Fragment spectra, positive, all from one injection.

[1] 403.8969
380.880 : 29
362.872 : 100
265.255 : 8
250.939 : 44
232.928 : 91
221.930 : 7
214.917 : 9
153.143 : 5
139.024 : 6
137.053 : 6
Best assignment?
Likely inorganic or metal-containing ion. Elutes at 3.1 min.

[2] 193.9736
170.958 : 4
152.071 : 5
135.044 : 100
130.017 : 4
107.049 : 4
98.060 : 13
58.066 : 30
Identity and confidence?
Unknown. Elutes at 6.2 min.

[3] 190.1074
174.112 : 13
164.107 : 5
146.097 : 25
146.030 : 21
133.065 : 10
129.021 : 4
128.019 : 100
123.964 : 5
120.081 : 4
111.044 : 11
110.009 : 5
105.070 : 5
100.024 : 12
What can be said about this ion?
Small ions: 174.112 C8H16NO3+. Elutes at 7.2 min.

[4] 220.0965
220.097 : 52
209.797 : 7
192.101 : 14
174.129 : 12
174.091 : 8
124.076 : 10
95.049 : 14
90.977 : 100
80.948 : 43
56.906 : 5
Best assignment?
The ion is C12H14NO3+. Another ion of the same compound would help confirm this. Much of the strong signal is not assigned to this ion. Elutes at 8.5 min.

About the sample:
Mass spectrometer: Q Exactive
Study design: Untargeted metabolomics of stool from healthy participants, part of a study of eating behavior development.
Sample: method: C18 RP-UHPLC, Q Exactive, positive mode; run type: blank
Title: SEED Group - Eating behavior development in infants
Tags: Metabolomics
